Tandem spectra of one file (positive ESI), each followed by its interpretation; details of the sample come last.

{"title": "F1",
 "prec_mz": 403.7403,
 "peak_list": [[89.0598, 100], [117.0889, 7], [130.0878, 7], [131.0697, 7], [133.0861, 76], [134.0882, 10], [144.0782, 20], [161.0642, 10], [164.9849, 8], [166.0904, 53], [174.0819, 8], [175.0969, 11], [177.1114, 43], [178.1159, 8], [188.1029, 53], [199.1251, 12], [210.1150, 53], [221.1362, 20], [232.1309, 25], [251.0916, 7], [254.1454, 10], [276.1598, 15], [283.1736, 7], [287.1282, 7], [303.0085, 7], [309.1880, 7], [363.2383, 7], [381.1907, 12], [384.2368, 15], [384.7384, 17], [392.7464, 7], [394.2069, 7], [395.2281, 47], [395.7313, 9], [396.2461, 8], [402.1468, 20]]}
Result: Fragments with one fitting formula: 133.0861 C6H13O3+, 89.0598 C4H9O2+. Commonly read as 133.0861 (polyethylene glycol unit), 89.0598 (polyethylene glycol unit), though other structures fit. It comes off at 195 s.

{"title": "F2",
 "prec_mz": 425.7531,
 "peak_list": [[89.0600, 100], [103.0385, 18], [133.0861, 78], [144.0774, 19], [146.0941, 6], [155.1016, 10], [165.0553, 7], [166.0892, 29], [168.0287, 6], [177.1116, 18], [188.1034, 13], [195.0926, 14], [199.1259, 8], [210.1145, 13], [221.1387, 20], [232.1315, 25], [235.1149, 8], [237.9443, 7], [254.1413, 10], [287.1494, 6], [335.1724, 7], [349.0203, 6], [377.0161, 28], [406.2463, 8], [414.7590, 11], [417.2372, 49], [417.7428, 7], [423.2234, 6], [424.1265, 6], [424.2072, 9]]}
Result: Fragments with one fitting formula: 144.0774 C5H10N3O2+, 133.0861 C6H13O3+, 89.0600 C4H9O2+. Commonly read as 133.0861 (polyethylene glycol unit), 89.0600 (polyethylene glycol unit), though other structures fit. It comes off at 199 s.

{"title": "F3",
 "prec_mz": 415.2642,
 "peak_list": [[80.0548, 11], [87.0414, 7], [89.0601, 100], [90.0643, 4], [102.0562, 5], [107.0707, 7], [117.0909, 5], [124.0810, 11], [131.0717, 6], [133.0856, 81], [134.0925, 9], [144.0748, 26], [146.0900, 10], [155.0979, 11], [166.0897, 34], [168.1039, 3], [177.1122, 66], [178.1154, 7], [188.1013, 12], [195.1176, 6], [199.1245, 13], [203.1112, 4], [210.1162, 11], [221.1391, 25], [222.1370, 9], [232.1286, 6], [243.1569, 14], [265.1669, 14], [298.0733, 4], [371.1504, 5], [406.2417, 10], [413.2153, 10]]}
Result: Fragments with one fitting formula: 133.0856 C6H13O3+, 107.0707 C4H11O3+, 89.0601 C4H9O2+. Commonly read as 133.0856 (polyethylene glycol unit), 89.0601 (polyethylene glycol unit), though other structures fit. It comes off at 198 s.

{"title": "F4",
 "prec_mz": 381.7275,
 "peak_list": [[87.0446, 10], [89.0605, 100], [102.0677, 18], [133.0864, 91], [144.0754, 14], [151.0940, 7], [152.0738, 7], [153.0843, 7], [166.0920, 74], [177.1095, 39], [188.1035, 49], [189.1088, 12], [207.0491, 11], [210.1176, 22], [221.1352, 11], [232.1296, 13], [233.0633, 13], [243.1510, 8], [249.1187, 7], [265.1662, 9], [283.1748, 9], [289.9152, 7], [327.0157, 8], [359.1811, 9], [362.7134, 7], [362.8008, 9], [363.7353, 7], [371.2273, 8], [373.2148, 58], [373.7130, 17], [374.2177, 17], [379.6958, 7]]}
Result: Fragments with one fitting formula: 133.0864 C6H13O3+, 87.0446 C4H7O2+. Commonly read as 133.0864 (polyethylene glycol unit), though other structures fit. It comes off at 191 s.

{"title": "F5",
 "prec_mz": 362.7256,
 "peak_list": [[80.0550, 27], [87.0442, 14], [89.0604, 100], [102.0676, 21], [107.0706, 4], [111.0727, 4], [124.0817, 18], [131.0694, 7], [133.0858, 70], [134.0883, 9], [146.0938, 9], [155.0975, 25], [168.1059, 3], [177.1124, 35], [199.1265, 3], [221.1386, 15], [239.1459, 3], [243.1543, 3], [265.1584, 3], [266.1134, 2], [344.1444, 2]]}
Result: Fragments with one fitting formula: 133.0858 C6H13O3+, 87.0442 C4H7O2+. Commonly read as 133.0858 (polyethylene glycol unit), though other structures fit. It comes off at 191 s.

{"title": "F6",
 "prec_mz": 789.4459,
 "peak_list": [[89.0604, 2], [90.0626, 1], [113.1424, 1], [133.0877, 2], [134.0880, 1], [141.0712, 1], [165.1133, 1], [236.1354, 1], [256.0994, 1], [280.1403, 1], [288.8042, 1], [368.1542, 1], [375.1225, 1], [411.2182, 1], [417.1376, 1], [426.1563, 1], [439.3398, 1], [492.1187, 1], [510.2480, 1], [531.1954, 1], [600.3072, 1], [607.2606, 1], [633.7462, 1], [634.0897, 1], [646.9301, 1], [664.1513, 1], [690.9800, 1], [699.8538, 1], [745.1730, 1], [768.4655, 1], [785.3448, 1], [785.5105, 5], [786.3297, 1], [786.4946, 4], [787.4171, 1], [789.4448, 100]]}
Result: Ion formula C34H70NaO18+; adduct and structure open. This ion alone may not settle the call. It comes off at 194 s.

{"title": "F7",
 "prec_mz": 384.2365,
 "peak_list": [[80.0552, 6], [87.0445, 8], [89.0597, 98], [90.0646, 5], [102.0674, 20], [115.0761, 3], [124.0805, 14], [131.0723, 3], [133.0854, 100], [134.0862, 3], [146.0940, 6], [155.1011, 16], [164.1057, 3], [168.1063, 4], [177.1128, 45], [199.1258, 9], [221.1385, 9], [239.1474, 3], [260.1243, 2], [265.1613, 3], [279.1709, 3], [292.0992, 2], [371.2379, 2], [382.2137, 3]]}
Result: Fragments with one fitting formula: 89.0597 C4H9O2+, 87.0445 C4H7O2+. Commonly read as 89.0597 (polyethylene glycol unit), though other structures fit. It comes off at 195 s.

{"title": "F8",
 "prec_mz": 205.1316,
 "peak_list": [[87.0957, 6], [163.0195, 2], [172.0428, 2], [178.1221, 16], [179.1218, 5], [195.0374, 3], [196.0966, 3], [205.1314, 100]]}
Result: Ion formula C10H18N2NaO+; adduct and structure open. This scan alone may not settle the call. It comes off at 196 s.

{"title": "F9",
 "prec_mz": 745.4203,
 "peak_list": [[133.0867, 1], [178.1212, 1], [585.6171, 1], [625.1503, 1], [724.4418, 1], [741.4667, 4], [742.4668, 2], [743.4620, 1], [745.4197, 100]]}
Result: Tentative composition C32H66NaO17+. This scan alone may not settle the call. It comes off at 192 s.

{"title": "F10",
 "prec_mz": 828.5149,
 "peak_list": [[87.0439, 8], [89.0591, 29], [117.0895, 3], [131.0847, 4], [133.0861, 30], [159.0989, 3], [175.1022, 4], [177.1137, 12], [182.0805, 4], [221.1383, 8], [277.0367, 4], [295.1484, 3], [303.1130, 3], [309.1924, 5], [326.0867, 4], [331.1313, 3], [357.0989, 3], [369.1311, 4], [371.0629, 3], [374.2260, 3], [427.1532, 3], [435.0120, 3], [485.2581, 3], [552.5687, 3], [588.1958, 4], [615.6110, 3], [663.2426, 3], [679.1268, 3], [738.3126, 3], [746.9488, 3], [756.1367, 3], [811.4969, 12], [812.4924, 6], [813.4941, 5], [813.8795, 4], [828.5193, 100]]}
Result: [M+NH4]+ of C36H74O19; best candidate, uncertain: OCCOCCOCCOCCOCCOCCOCCOCCOCCOCCOCCOCCOCCOCCOCCOCCOCCOCCO. This scan alone may not settle the call. It comes off at 198 s.
Possible structures for C36H74O19 [M+NH4]+ (probability): OCCOCCOCCOCCOCCOCCOCCOCCOCCOCCOCCOCCOCCOCCOCCOCCOCCOCCO (0.65) | other (0.35)
Fragment ions: 87.0439 C4H7O2+ | 89.0591 C4H9O2+ | 131.0847 C10H11+ | 133.0861 C6H13O3+ | 182.0805 C9H12NO3+ | 221.1383 C10H21O5+ | 295.1484 C23H19+ | 326.0867 C14H16NO8+ | 828.5193 C36H78NO19+ precursor

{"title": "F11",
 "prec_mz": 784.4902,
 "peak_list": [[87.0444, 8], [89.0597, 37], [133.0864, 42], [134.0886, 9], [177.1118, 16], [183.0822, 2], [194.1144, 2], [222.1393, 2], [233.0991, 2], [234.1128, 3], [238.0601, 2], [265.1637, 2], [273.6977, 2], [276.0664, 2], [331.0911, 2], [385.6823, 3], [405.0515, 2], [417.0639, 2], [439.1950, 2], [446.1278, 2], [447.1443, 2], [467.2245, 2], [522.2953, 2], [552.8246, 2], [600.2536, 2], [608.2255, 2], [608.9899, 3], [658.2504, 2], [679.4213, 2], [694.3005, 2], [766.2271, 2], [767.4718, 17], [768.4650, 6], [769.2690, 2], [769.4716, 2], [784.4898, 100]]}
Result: Likely HO-PEG17-OH, OCCOCCOCCOCCOCCOCCOCCOCCOCCOCCOCCOCCOCCOCCOCCOCCOCCO (C34H70O18, [M+NH4]+). It comes off at 194 s.
Possible structures for C34H70O18 [M+NH4]+ (probability): HO-PEG17-OH, OCCOCCOCCOCCOCCOCCOCCOCCOCCOCCOCCOCCOCCOCCOCCOCCOCCO (0.77) | other (0.23)
Fragment ions: 87.0444 C4H7O2+ | 89.0597 C4H9O2+ | 133.0864 C6H13O3+ | 177.1118 C8H17O4+ | 234.1128 C13H16NO3+ | 276.0664 C17H10NO3+ | 784.4898 C34H74NO18+ precursor

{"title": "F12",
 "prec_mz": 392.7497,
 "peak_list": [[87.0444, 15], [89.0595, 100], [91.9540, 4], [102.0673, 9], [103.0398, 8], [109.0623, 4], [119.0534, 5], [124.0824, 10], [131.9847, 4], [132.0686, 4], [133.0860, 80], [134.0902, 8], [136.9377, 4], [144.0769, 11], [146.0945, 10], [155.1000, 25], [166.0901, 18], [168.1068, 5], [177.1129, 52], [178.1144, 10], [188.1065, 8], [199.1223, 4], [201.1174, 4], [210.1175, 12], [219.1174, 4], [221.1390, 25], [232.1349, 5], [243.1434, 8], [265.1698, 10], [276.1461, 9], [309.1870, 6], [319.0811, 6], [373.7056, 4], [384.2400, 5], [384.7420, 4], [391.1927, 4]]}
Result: Fragments with one fitting formula: 144.0769 C5H10N3O2+, 133.0860 C6H13O3+, 89.0595 C4H9O2+, 87.0444 C4H7O2+. Commonly read as 133.0860 (polyethylene glycol unit), 89.0595 (polyethylene glycol unit), though other structures fit. It comes off at 195 s.

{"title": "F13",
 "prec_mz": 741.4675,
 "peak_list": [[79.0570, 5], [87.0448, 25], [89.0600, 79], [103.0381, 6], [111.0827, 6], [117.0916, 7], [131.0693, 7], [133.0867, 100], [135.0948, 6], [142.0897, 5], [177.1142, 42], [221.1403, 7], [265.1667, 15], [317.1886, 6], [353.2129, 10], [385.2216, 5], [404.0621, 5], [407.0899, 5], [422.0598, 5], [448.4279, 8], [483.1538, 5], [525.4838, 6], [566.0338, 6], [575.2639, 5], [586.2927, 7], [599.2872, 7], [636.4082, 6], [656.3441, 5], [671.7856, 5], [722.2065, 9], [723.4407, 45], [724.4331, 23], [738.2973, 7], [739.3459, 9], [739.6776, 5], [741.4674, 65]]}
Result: Fragments with one fitting formula: 117.0916 C6H13O2+, 89.0600 C4H9O2+. Commonly read as 89.0600 (polyethylene glycol unit), though other structures fit. It comes off at 192 s.

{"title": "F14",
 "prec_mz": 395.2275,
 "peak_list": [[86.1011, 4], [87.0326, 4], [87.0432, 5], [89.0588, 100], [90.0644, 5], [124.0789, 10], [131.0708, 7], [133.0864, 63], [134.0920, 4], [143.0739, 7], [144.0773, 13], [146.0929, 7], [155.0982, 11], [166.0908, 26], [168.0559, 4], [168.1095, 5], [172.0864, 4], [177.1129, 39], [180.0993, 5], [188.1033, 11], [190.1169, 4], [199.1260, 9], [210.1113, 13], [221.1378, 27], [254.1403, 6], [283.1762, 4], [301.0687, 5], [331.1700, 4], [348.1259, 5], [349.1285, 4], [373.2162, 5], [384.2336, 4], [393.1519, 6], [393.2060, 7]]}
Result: Reads as magnesium adduct ion (MgC18H33N3O5+). It comes off at 195 s.

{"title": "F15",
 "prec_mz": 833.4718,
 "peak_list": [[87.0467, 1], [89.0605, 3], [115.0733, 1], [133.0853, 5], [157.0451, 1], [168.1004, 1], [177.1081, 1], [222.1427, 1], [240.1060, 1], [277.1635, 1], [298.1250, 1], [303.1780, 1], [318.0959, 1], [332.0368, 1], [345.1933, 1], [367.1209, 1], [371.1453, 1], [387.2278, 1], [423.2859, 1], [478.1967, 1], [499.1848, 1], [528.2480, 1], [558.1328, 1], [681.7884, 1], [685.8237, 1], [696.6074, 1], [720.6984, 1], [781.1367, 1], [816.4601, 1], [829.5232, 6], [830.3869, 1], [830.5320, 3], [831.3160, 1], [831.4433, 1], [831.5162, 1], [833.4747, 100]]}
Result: Tentative composition C36H74NaO19+. This ion alone may not settle the call. It comes off at 198 s.

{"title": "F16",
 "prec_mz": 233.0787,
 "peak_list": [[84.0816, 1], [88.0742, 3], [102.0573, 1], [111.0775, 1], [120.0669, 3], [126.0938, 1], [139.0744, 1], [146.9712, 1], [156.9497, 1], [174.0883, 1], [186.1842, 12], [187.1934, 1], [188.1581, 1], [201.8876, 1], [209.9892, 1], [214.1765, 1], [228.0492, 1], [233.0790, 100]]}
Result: Tentative composition C11H14NaO4+. This scan alone may not settle the call. It comes off at 199 s.

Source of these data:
Organism or sample type: Homo sapiens
Mass spectrometer: maXis
Study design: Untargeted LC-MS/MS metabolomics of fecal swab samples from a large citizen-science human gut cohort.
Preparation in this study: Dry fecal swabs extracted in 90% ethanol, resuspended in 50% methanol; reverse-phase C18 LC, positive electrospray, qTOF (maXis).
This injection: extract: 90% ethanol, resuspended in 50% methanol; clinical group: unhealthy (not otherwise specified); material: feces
Project: AmericanGut3K dataset
Repository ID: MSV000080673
